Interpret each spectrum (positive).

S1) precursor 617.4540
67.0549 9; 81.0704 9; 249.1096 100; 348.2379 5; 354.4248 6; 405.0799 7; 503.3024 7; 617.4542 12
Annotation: Tentative composition C34H66O7P+. A better scan would help confirm this. Much of the strong signal is not assigned to this ion. It comes off at 20.0 min.

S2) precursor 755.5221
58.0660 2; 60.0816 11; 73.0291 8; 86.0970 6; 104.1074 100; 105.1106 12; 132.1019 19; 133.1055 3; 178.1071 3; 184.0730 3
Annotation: Fragments with one fitting formula: 104.1074 C5H14NO+, 86.0970 C5H12N+, 73.0291 C3H5O2+. Commonly read as 104.1074 (choline), though other structures fit. It comes off at 19.4 min.

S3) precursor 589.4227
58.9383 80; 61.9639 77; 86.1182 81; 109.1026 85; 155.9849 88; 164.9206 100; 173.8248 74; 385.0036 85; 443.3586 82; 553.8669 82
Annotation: Tentative composition C32H62O7P+. A better scan would help confirm this. It comes off at 18.5 min.

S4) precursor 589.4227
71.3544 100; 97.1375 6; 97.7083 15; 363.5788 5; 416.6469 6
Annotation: Tentative composition C32H62O7P+. A better scan would help confirm this. Much of the strong signal is not assigned to this ion. It comes off at 18.8 min.

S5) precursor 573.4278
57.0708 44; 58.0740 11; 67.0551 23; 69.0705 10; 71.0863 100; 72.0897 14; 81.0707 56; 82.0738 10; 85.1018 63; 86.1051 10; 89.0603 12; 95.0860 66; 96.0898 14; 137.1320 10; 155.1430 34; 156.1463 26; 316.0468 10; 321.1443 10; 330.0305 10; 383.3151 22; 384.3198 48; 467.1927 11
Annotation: Fragments with one fitting formula: 95.0860 C7H11+, 89.0603 C4H9O2+, 85.1018 C6H13+, 81.0707 C6H9+, 69.0705 C5H9+. It comes off at 19.2 min.

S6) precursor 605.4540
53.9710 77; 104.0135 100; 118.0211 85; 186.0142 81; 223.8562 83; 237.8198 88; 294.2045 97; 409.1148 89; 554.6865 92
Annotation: Tentative composition C33H66O7P+. A better scan would help confirm this. Much of the strong signal is not assigned to this ion. It comes off at 19.5 min.

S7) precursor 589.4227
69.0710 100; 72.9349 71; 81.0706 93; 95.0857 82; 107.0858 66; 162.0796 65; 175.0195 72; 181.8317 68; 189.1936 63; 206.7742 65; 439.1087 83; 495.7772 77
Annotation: Tentative composition C32H62O7P+. A better scan would help confirm this. It comes off at 19.6 min.

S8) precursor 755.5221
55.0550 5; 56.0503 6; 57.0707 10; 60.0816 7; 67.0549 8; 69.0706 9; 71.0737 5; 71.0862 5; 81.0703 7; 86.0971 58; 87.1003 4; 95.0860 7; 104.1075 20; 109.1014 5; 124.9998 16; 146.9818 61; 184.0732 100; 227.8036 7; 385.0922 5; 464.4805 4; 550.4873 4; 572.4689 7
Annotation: Fragments with one fitting formula: 104.1075 C5H14NO+, 95.0860 C7H11+, 86.0971 C5H12N+, 81.0703 C6H9+, 67.0549 C5H7+. Commonly read as 104.1075 (choline), though other structures fit. It comes off at 18.3 min.

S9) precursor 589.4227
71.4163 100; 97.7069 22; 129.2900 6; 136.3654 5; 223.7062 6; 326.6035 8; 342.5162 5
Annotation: Tentative composition C32H62O7P+. A better scan would help confirm this. Much of the strong signal is not assigned to this ion. It comes off at 20.0 min.

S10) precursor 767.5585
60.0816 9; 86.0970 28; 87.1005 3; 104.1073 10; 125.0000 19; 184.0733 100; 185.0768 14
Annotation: Fragments with one fitting formula: 104.1073 C5H14NO+, 86.0970 C5H12N+. It comes off at 19.1 min.

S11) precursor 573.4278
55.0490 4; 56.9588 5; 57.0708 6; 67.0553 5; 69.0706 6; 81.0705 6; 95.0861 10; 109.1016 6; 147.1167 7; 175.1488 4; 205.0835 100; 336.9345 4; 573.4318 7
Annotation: Tentative composition C37H58NaO3+. (p = 0.67). It comes off at 20.0 min.
Peak assignments: m/z 57.0708 C4H9+; m/z 67.0553 C5H7+; m/z 69.0706 C5H9+; m/z 81.0705 C6H9+; m/z 95.0861 C7H11+; m/z 109.1016 C8H13+; m/z 147.1167 C11H15+; m/z 175.1488 C13H19+; m/z 205.0835 C10H14NaO3+; m/z 573.4318 C37H58NaO3+ (precursor)

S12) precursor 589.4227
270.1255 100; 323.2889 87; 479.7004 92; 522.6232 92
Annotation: Tentative composition C32H62O7P+. A better scan would help confirm this. It comes off at 20.0 min.

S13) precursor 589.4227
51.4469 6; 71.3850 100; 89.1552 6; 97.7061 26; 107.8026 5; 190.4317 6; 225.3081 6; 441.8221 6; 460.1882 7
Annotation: Tentative composition C32H62O7P+. A better scan would help confirm this. Much of the strong signal is not assigned to this ion. It comes off at 19.1 min.

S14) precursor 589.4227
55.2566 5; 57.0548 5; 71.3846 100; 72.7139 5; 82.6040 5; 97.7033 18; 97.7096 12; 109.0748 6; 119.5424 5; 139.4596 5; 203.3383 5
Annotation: Tentative composition C32H62O7P+. A better scan would help confirm this. Much of the strong signal is not assigned to this ion. It comes off at 19.0 min.

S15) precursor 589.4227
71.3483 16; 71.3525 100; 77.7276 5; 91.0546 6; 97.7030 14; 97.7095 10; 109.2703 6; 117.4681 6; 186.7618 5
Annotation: Tentative composition C32H62O7P+. A better scan would help confirm this. Much of the strong signal is not assigned to this ion. It comes off at 18.7 min.

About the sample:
Species: Homo sapiens
Mass spectrometer: Q Exactive Plus
Extract: MTBE/methanol
Material: blood plasma
Clinical group: lean, no diabetes
Study: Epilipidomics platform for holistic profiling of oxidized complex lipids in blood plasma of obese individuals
